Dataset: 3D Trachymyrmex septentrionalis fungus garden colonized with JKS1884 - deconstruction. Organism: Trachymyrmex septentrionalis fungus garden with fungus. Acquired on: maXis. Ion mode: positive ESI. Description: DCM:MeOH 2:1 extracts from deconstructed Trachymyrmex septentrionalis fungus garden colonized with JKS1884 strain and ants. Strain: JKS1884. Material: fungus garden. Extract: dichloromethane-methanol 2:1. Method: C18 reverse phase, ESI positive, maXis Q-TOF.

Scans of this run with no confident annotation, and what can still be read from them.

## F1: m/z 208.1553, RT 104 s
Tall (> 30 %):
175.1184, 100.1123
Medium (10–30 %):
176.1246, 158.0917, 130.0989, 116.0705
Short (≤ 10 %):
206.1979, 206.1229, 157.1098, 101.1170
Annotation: Fragments with one fitting formula: 100.1123 C6H14N+. No confident formula. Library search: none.

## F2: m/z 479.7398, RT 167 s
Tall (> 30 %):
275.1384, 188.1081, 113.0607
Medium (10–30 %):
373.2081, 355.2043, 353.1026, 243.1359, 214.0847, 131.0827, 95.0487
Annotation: Fragments with one fitting formula: 113.0607 C6H9O2+. No confident formula. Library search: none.

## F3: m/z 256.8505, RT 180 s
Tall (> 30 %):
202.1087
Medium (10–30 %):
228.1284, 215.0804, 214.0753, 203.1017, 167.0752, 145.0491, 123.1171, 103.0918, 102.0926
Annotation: No confident formula. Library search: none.

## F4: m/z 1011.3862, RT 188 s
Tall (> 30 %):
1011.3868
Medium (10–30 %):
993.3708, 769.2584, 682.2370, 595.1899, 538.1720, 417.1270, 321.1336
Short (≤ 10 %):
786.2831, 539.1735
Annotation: No confident formula. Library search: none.

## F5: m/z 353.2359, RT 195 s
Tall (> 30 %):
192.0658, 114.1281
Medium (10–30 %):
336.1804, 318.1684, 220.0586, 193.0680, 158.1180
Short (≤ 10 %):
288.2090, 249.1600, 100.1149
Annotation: Fragments with one fitting formula: 114.1281 C7H16N+. No confident formula. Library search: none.

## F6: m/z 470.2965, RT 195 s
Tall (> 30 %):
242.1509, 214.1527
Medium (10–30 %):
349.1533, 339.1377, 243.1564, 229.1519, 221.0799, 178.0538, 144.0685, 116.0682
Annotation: Ion formula probably C22H40N5O6+. Estimated probability 0.63.
Candidates for C22H39N5O6 [M+H]+, with the chance of each: Gln-Leu-Leu-Pro, CC(C)CC(NC(=O)C(N)CCC(N)=O)C(=O)NC(CC(C)C)C(=O)N1CCCC1C(=O)O: 0.20; none of these: 0.80
Peaks: 144.0685: C9H8N2+•; 221.0799: C10H11N3O3+•; 242.1509: C11H20N3O3+

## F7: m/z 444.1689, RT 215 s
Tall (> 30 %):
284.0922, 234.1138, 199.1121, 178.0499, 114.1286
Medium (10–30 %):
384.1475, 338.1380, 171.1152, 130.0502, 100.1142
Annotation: Ion formula probably C20H30NO8S+. Estimated probability 0.65.
Peaks: 114.1286: C7H16N+; 130.0502: C5H8NO3+; 178.0499: C9H8NO3+; 199.1121: C14H15O+; 234.1138: C13H16NO3+; 338.1380: C20H20NO4+; 384.1475: C18H26NO6S+ loss of C2H4O2

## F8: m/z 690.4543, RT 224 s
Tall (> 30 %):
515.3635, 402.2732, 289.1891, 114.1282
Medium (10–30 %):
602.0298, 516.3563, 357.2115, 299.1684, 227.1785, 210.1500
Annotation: Fragments with one fitting formula: 114.1282 C7H16N+. No confident formula. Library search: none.

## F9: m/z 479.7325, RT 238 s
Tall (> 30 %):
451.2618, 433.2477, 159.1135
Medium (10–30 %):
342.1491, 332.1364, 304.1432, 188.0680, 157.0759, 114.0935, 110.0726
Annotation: Fragments with one fitting formula: 157.0759 C10H9N2+. No confident formula. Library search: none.

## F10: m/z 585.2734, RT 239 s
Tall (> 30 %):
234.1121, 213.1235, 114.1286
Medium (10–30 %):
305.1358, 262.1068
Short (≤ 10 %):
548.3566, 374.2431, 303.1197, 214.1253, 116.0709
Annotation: Fragments with one fitting formula: 116.0709 C5H10NO2+, 114.1286 C7H16N+. No confident formula. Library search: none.

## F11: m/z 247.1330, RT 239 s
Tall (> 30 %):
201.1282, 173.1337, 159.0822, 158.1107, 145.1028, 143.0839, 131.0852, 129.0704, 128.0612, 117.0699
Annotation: The ion is C15H19O3+.

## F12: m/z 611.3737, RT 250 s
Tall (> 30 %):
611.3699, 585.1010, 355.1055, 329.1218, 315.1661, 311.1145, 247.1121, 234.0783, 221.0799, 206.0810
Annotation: No confident formula. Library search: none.

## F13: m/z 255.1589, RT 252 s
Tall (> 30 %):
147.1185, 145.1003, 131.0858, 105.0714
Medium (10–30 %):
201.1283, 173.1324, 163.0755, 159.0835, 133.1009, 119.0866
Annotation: The ion is C14H23O4+.

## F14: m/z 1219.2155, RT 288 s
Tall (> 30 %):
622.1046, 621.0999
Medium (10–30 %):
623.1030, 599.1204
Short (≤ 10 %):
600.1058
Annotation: Ion formula probably C64H44NaO24+. Another ion of the same compound would help confirm this. Much of the strong signal is not assigned to this ion.

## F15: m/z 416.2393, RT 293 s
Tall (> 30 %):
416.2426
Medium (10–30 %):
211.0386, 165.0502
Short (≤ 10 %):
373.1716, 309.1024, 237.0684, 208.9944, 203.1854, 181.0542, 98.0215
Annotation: The ion is C22H35NNaO5+. Another ion of the same compound would help confirm this.
